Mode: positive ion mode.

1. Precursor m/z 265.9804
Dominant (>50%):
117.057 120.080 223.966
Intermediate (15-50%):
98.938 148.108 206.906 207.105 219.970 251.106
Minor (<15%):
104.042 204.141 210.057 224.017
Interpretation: Tentative composition C11H9BrNO2+. A better scan would help confirm this. RT = 6.1 min

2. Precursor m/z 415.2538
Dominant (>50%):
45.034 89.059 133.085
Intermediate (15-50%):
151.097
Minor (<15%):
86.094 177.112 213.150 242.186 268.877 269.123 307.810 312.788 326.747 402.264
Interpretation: Likely Nonaethylene glycol, OCCOCCOCCOCCOCCOCCOCCOCCOCCO (C18H38O10, [M+H]+). (p = 0.81). RT = 6.2 min.
Possible structures for C18H38O10 [M+H]+ (probability): Nonaethylene glycol, OCCOCCOCCOCCOCCOCCOCCOCCOCCO (0.81); something else (0.19)
Assigned peaks: 45.034 = C2H5O+; 89.059 = C4H9O2+; 133.085 = C6H13O3+; 177.112 = C8H17O4+; 269.123 = C10H21O8+

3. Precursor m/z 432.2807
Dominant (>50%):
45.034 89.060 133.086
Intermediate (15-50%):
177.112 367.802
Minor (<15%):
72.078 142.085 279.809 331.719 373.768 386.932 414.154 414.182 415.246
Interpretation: Tentative composition C18H42NO10+. (p = 0.54). RT = 6.3 min.
Assigned peaks: 45.034 = C2H5O+; 89.060 = C4H9O2+; 133.086 = C6H13O3+; 142.085 = C7H12NO2+; 177.112 = C8H17O4+

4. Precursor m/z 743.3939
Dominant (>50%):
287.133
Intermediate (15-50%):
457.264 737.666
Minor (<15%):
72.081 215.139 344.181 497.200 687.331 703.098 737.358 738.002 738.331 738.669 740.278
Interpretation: Ion C32H55N8O12+, likely [M+H]+ of C32H54N8O12; structure open. Class: Carboxylic acids and derivatives. A better scan would help confirm this. (p = 0.90). RT = 6.3 min.
Assigned peaks: 72.081 = C4H10N+; 215.139 = C10H19N2O3+; 287.133 = C10H23O9+; 687.331 = C28H47N8O12+

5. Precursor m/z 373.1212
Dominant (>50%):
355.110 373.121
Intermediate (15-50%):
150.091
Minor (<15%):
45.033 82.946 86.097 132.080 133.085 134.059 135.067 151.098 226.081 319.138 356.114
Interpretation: [M+H]+ of C19H20N2O4S; best candidate, uncertain: Hydroxypioglitazone, CC(O)c1ccc(CCOc2ccc(CC3SC(=O)NC3=O)cc2)nc1. Class: Phenol ethers. (p = 0.55). RT = 6.4 min.
Possible structures for C19H20N2O4S [M+H]+ (probability): Hydroxypioglitazone, CC(O)c1ccc(CCOc2ccc(CC3SC(=O)NC3=O)cc2)nc1 (0.55); CCc1ccc(C(O)COc2ccc(CC3SC(=O)NC3=O)cc2)nc1 (0.06); something else (0.39)
Assigned peaks: 132.080 = C9H10N+; 134.059 = C8H8NO+; 150.091 = C9H12NO+; 151.098 = C9H13NO+•; 355.110 = C19H19N2O3S+; 373.121 = C19H21N2O4S+ (precursor)

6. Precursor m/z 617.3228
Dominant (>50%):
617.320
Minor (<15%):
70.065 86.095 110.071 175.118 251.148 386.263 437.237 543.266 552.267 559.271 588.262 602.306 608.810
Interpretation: By mass alone: 110.071 C5H8N3+, 70.065 C4H8N+. Often a marker: 110.071 (histidine immonium), 70.065 (proline immonium); isomers are possible. RT = 6.4 min

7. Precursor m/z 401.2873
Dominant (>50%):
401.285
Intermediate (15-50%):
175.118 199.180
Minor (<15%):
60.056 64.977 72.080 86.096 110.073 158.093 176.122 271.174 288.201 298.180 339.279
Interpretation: Ion formula C18H37N6O4+; adduct and structure open. RT = 6.5 min

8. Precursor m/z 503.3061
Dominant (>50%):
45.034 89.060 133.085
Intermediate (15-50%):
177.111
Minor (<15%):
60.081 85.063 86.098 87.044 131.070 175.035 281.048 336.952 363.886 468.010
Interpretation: [M+H]+ of C22H46O12; best candidate, uncertain: undecaethylene glycol, OCCOCCOCCOCCOCCOCCOCCOCCOCCOCCOCCO. Another ion of the same compound would help confirm this. (p = 0.55). RT = 6.7 min.
Assigned peaks: 45.034 = C2H5O+; 87.044 = C4H7O2+; 89.060 = C4H9O2+; 131.070 = C6H11O3+; 133.085 = C6H13O3+; 177.111 = C8H17O4+

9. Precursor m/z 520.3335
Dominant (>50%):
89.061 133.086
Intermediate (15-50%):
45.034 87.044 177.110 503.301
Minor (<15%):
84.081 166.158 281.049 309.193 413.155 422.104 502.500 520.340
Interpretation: Likely undecaethylene glycol, OCCOCCOCCOCCOCCOCCOCCOCCOCCOCCOCCO (C22H46O12, [M+NH4]+). RT = 6.8 min

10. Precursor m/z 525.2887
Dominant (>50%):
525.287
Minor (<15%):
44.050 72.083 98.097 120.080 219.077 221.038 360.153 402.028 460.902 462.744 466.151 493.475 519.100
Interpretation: By mass alone: 98.097 C6H12N+, 44.050 C2H6N+. RT = 6.8 min

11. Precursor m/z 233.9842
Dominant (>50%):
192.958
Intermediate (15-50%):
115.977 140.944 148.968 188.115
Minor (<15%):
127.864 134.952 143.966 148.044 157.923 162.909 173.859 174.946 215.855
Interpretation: Reads as inorganic or metal-containing ion. (p = 0.65). RT = 6.8 min

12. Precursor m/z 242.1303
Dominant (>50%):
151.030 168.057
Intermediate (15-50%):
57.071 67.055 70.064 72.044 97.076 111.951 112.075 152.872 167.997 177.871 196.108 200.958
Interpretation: [M+H]+ of C13H20ClNO; best candidate, uncertain: threo-Dihydrobupropion, CC(NC(C)(C)C)C(O)c1cccc(Cl)c1. Much of the strong signal is not assigned to this ion. RT = 6.8 min

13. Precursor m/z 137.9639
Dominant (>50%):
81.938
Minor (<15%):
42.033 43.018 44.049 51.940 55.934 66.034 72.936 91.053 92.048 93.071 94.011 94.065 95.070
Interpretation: Reads as inorganic or metal-containing ion. (p = 0.80). RT = 6.9 min

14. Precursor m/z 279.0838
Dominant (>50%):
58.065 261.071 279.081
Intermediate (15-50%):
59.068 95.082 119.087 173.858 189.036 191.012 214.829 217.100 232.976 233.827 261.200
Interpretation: By mass alone: 58.065 C3H8N+. RT = 6.9 min

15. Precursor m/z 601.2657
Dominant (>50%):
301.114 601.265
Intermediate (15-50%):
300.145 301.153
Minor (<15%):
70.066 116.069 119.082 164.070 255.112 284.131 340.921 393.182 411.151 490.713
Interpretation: Tentative composition C33H37N4O7+. Class: Tetrapyrroles and derivatives. (p = 0.80). RT = 7.0 min.
Assigned peaks: 119.082 = C4H11N2O2+; 164.070 = C9H10NO2+; 255.112 = C15H15N2O2+; 300.145 = C14H22NO6+; 301.114 = C11H17N4O6+; 301.153 = C17H21N2O3+; 393.182 = C23H25N2O4+; 601.265 = C33H37N4O7+ (precursor)

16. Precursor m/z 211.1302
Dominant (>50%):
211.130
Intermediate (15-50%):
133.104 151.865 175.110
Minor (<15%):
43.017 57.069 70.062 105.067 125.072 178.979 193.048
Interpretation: Losses from the precursor: 2 H2O to 175.110. By mass alone: 57.069 C4H9+. RT = 7.1 min

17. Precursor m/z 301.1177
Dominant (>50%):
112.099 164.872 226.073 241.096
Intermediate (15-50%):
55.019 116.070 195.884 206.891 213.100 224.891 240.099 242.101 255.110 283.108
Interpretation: Tentative composition C16H17N2O4+. RT = 7.1 min

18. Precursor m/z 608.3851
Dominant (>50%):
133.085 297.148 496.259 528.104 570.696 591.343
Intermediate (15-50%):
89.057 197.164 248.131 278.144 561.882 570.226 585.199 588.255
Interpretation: Ion formula C26H58NO14+; adduct and structure open. A better scan would help confirm this. Much of the strong signal is not assigned to this ion. RT = 7.2 min

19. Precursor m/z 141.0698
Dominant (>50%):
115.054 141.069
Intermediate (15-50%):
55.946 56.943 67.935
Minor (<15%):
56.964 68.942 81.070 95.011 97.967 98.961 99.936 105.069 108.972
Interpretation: Tentative composition C11H9+. The call may need more than this one scan. RT = 7.5 min

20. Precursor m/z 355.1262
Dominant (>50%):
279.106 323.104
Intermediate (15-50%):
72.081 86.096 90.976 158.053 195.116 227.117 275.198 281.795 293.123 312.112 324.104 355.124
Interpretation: Ion formula C17H20N2NaO5+; adduct and structure open. Another ion of the same compound would help confirm this. RT = 7.6 min

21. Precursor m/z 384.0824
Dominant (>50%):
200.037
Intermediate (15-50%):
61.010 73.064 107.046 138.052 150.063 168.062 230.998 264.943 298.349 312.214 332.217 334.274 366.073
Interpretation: [M+H]+ of C16H15F2N3O4S; best candidate, uncertain: Pantoprazole, COc1ccnc(CS(=O)c2nc3cc(OC(F)F)ccc3[nH]2)c1OC. Class: Benzimidazoles. (p = 0.58). RT = 7.7 min.
Possible structures for C16H15F2N3O4S [M+H]+ (probability): Pantoprazole, COc1ccnc(CS(=O)c2nc3cc(OC(F)F)ccc3[nH]2)c1OC (0.58); something else (0.42)
Assigned peaks: 61.010 = C2H5S+; 73.064 = C4H9O+; 107.046 = C2H7N2O3+; 168.062 = C9H8F2N+; 200.037 = C8H10NO3S+; 366.073 = C16H14F2N3O3S+

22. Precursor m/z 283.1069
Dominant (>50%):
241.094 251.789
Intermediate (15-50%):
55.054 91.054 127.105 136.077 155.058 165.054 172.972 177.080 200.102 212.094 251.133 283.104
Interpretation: By mass alone: 91.054 C7H7+, 55.054 C4H7+. Often a marker: 91.054 (benzyl or tropylium); isomers are possible. RT = 7.7 min

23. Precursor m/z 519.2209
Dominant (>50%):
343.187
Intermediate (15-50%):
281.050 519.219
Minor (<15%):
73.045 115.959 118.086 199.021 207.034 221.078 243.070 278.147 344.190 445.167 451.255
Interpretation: Tentative composition C25H36NaO10+. (p = 0.80). RT = 7.8 min.
Assigned peaks: 199.021 = C6H8NaO6+; 221.078 = C10H14NaO4+; 243.070 = C7H15O9+; 281.050 = C9H13O10+; 343.187 = C19H28NaO4+; 519.219 = C25H36NaO10+ (precursor)

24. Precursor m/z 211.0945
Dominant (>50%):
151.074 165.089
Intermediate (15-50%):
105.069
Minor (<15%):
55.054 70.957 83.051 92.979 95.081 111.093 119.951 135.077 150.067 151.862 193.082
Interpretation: Losses from the precursor: CH2O2 to 165.089. By mass alone: 105.069 C8H9+, 55.054 C4H7+. RT = 7.8 min

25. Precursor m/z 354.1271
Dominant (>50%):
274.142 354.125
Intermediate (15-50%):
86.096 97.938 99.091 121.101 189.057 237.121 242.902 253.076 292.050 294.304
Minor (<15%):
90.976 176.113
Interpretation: By mass alone: 121.101 C9H13+, 99.091 C5H11N2+, 86.096 C5H12N+. Often a marker: 86.096 (leucine or isoleucine immonium); isomers are possible. RT = 7.9 min

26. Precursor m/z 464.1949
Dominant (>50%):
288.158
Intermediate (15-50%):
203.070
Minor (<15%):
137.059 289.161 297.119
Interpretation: Tentative formulas, best first: C20H34NO9S+ (96% of fragment height). RT = 8.0 min

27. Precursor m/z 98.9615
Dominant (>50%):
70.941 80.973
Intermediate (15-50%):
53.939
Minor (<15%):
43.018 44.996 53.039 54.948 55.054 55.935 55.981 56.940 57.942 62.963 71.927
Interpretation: Reads as inorganic or metal-containing ion. (p = 0.80). RT = 8.1 min

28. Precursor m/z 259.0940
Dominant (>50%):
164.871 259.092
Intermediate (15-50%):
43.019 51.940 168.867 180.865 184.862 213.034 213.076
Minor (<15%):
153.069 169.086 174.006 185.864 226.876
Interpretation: Ion formula C13H16NaO4+; adduct and structure open. Another ion of the same compound would help confirm this. Much of the strong signal is not assigned to this ion. RT = 8.1 min

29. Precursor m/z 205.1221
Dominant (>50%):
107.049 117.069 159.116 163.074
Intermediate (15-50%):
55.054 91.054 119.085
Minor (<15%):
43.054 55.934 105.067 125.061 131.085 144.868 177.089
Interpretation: Tentative composition C13H17O2+. Another ion of the same compound would help confirm this. (p = 0.82). RT = 8.2 min.
Assigned peaks: 43.054 = C3H7+; 55.054 = C4H7+; 91.054 = C7H7+; 107.049 = C7H7O+; 117.069 = C9H9+; 119.085 = C9H11+; 131.085 = C10H11+; 159.116 = C12H15+

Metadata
Sample origin: Homo sapiens
MS platform: 6545 Q-TOF LC/MS
Data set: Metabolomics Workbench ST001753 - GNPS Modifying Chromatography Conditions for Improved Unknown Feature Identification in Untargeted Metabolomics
Tags: GNPS
Accession: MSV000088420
